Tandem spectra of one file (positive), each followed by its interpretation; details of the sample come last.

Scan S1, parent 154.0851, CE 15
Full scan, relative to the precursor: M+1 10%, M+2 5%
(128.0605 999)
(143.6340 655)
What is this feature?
Tentative composition C8H12NO2+. This scan alone may not settle the call. Much of the strong signal is not assigned to this ion. RT = 414 s

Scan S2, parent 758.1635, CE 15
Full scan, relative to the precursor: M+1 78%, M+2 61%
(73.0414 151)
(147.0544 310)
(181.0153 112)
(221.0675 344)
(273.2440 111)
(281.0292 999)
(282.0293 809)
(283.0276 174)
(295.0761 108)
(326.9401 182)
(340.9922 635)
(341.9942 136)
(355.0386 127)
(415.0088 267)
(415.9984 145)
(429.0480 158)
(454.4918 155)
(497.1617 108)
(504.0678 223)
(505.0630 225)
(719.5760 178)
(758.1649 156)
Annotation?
Tentative formulas, best first: C38H33NO14P+ (score 0.26, explains 88%). RT = 314 s

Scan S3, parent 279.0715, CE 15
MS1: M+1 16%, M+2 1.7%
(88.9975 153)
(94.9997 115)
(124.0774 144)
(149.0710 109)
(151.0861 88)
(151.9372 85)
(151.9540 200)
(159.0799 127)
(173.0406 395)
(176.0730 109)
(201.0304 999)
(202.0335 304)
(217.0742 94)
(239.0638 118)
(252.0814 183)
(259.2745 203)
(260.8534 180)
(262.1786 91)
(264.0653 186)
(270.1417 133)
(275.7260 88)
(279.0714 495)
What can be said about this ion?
Tentative formulas, best first: C11H11N4O5+ (score 0.17, explains 50%). RT = 359 s

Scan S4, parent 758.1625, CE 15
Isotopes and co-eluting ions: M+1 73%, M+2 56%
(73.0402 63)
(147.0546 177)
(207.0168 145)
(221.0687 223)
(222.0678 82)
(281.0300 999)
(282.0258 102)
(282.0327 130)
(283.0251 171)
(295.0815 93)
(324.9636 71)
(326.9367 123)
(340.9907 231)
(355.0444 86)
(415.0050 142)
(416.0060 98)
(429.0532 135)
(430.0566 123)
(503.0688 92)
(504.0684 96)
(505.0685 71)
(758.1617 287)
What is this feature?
Fragments with one fitting formula: 73.0402 C2H5N2O+. Tentative formulas, best first: C38H33NO14P+ (score 0.32, explains 100%). RT = 202 s

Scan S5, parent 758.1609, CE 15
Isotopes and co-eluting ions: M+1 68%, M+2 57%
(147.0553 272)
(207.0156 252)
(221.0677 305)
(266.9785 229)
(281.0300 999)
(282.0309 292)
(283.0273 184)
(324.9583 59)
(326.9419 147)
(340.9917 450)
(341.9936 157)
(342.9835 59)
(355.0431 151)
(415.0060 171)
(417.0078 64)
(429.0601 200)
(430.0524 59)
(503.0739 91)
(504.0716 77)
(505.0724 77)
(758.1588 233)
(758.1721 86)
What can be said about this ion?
Tentative formulas, best first: C38H33NO14P+ (score 0.29, explains 100%). RT = 24 s

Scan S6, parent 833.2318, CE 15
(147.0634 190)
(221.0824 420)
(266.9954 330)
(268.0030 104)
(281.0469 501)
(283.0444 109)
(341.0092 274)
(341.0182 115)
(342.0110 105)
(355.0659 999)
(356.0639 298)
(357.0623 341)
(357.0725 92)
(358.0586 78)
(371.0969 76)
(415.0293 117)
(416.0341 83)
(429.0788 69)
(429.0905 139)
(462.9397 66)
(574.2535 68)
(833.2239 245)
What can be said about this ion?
Reads as siloxane background ion. Confidence 0.95. RT = 418 s

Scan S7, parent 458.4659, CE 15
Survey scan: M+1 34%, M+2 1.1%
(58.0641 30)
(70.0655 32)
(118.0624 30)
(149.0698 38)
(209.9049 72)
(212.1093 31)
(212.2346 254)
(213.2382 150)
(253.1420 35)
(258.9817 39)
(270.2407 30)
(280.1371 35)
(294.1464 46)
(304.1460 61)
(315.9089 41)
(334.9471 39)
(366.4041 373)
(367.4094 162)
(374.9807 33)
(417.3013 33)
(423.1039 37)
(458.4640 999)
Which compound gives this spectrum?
Fragments with one fitting formula: 70.0655 C4H8N+, 58.0641 C3H8N+. RT = 432 s

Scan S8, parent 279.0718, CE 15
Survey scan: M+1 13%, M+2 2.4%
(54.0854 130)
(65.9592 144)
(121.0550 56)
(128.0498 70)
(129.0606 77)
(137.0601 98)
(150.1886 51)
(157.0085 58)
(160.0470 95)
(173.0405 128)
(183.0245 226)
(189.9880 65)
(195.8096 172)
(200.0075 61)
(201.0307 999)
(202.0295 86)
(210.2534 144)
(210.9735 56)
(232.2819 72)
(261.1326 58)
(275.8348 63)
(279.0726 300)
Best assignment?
Tentative formulas, best first: C11H11N4O5+ (score 0.16, explains 47%). RT = 11 s

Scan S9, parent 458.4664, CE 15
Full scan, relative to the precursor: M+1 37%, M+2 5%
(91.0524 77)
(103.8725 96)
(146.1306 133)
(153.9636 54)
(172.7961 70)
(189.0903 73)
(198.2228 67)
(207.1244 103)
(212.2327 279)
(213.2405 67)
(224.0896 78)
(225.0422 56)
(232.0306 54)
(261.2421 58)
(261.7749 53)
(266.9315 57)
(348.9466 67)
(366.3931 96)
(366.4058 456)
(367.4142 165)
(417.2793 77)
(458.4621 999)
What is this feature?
Tentative composition C32H60N+. RT = 401 s

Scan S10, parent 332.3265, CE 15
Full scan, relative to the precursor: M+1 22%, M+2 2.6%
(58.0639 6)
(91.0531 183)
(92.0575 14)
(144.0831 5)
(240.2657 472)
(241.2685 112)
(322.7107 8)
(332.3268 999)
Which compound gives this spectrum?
Likely Benzyl-dimethyl-tetradecylammonium, CCCCCCCCCCCCCC[N+](C)(C)Cc1ccccc1 or a close isomer (C23H42N, [M]+). Class: Benzene and substituted derivatives. This scan alone may not settle the call. Confidence 0.90. RT = 409 s.
Peaks:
- 91.0531: C7H7+
- 240.2657: C16H34N+ (loss of C7H8)
- 332.3268: precursor
Ranked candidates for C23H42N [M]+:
- 0.90 Benzyl-dimethyl-tetradecylammonium, CCCCCCCCCCCCCC[N+](C)(C)Cc1ccccc1
- 0.10 something else

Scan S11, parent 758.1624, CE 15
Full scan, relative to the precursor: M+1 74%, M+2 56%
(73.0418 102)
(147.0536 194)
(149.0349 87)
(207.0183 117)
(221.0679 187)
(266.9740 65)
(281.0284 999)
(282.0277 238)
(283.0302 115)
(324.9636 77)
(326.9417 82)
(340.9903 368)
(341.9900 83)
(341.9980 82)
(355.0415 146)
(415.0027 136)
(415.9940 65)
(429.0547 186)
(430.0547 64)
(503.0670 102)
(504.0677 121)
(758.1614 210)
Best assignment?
Tentative formulas, best first: C38H33NO14P+ (score 0.28, explains 96%). RT = 57 s

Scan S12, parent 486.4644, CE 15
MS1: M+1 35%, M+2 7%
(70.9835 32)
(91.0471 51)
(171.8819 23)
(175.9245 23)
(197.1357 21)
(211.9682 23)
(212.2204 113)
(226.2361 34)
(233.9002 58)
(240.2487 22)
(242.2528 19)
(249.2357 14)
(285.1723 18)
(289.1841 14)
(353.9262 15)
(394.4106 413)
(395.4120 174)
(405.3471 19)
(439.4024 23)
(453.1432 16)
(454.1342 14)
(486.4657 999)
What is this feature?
Tentative formulas, best first: C33H60NO+ (score 0.09, explains 26%). RT = 308 s

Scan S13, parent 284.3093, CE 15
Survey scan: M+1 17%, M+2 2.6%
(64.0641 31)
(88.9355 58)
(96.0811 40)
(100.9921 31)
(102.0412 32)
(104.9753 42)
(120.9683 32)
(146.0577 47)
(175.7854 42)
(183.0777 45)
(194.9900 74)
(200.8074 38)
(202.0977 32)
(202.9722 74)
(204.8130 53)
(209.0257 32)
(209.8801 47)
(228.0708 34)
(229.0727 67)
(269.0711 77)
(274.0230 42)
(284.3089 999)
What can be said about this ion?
No confident match or formula. RT = 157 s

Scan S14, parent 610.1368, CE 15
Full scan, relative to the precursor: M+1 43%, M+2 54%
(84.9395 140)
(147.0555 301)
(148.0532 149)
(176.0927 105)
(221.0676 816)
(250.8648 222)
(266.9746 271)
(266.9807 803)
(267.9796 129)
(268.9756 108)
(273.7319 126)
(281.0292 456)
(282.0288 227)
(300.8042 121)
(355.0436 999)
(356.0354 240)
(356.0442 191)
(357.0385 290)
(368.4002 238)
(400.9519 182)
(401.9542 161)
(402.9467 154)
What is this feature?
Tentative formulas, best first: C19H33NO19P+ (score 0.33, explains 77%). RT = 166 s

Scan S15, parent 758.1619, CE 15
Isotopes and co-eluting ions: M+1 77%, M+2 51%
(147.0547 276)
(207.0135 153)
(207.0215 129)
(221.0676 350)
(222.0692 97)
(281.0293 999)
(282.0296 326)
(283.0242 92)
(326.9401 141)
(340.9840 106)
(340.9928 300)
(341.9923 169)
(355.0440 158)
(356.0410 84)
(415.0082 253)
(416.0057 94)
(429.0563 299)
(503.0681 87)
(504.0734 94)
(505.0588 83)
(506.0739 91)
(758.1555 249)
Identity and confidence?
Tentative formulas, best first: C38H33NO14P+ (score 0.32, explains 100%). RT = 335 s

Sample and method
Mass spectrometer: Waters SYNAPT G2-S
